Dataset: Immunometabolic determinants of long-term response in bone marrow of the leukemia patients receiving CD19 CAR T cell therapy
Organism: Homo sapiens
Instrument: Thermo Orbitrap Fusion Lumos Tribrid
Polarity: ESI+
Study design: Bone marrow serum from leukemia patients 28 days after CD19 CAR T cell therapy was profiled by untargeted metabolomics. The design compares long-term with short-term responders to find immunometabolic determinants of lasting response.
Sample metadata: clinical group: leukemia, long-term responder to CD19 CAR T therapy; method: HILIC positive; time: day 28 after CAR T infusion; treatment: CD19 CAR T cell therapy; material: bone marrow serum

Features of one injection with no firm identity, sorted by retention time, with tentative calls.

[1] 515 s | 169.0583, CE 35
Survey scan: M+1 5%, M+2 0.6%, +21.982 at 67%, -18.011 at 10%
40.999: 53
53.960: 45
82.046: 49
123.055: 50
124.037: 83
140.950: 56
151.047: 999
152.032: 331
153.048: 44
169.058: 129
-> Losses from the precursor: NH3 to 152.032, H2O to 151.047. Likely Glutamine, NC(=O)CCC(N)C(=O)O (C5H10N2O3, [M+Na]+). Class: Carboxylic acids and derivatives.
Possible structures for C5H10N2O3 [M+Na]+ (probability): 0.80 Glutamine, NC(=O)CCC(N)C(=O)O; 0.20 something else

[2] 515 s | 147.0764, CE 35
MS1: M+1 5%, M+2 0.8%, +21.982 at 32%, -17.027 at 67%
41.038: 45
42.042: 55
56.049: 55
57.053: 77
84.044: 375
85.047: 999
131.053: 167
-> Ion formula C5H11N2O3+; adduct and structure open. Much of the strong signal is not assigned to this ion.

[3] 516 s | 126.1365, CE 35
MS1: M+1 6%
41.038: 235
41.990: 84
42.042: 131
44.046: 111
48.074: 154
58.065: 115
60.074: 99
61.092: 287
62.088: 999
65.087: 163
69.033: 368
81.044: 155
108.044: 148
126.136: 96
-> Formula: undetermined. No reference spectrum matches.

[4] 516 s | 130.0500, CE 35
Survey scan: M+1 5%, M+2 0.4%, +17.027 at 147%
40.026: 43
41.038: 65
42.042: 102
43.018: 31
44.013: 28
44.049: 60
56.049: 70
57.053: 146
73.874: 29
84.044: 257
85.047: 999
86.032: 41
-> Losses from the precursor: CH2O2 to 84.044. Ion formula C5H8NO3+; adduct and structure open. Much of the strong signal is not assigned to this ion.

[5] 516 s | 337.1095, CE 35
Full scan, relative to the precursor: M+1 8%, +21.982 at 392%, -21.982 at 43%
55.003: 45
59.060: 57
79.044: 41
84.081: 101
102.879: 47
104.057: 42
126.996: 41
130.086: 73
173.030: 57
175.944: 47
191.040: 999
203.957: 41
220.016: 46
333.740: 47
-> Fragments with one fitting formula: 130.086 C6H12NO2+, 84.081 C5H10N+, 59.060 C2H7N2+. Formula: undetermined. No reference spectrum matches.

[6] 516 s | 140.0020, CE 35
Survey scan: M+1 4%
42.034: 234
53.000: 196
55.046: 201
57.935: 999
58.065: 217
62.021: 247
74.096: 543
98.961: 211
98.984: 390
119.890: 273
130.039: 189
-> Reads as inorganic or metal-containing ion. A better scan would help confirm this.

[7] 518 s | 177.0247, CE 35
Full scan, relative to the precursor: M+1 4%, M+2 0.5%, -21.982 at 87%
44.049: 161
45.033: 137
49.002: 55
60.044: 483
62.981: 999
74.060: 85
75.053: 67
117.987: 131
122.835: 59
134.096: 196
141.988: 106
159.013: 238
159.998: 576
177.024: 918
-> Losses from the precursor: NH3 to 159.998, H2O to 159.013, H2O + NH3 to 141.988. Formula: undetermined. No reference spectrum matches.

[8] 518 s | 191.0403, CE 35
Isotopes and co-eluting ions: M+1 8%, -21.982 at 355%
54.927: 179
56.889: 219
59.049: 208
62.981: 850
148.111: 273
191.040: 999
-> Reads as inorganic or metal-containing ion.

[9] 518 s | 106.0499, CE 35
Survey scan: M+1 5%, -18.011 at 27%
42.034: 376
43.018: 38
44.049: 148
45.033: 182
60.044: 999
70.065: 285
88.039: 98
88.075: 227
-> Losses from the precursor: CH2O2 to 60.044, CH2O2 + H2O to 42.034. Likely SERINE, NC(CO)C(=O)O (C3H7NO3, [M+H]+). Class: Carboxylic acids and derivatives.
Possible structures for C3H7NO3 [M+H]+ (probability): 0.88 SERINE, NC(CO)C(=O)O; 0.12 something else

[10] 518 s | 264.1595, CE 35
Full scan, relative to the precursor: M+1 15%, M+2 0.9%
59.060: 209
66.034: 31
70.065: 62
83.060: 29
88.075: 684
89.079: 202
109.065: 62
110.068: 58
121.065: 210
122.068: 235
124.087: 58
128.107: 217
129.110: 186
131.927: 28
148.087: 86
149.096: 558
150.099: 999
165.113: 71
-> Likely formula C15H21NO3 ([M+H]+, ion C15H22NO3+). Much of the strong signal is not assigned to this ion.

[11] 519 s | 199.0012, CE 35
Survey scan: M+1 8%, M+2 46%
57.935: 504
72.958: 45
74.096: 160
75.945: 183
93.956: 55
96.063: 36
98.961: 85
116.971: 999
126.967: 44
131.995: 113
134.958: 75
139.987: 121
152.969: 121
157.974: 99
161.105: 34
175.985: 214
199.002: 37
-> Reads as inorganic or metal-containing ion.

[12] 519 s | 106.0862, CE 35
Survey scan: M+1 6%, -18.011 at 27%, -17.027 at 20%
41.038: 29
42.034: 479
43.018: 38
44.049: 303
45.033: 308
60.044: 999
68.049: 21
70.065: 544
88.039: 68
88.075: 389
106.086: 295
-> Losses from the precursor: H2O to 88.075, 2 H2O to 70.065, C2H6O to 60.044. [M+H]+ of C4H11NO2; best candidate, uncertain: Diethanolamine, OCCNCCO. Class: Organonitrogen compounds.
Possible structures for C4H11NO2 [M+H]+ (probability): 0.56 Diethanolamine, OCCNCCO; 0.44 something else

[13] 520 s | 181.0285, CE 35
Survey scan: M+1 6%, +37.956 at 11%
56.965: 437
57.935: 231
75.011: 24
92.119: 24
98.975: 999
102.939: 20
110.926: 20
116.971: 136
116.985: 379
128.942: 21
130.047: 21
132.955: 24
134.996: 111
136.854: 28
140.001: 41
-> Reads as inorganic or metal-containing ion.

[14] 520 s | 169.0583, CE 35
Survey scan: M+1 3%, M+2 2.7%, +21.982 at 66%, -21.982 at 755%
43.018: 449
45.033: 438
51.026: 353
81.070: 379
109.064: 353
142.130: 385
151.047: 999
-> Losses from the precursor: H2O to 151.047. Likely Glutamine, NC(=O)CCC(N)C(=O)O (C5H10N2O3, [M+Na]+). Class: Carboxylic acids and derivatives. A better scan would help confirm this.
Possible structures for C5H10N2O3 [M+Na]+ (probability): 0.82 Glutamine, NC(=O)CCC(N)C(=O)O; 0.18 something else

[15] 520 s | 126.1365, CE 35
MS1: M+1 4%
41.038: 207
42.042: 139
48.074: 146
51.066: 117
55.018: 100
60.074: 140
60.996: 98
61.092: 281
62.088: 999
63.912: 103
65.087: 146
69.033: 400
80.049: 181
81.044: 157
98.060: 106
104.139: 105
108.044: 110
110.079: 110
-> Formula: undetermined. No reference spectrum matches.
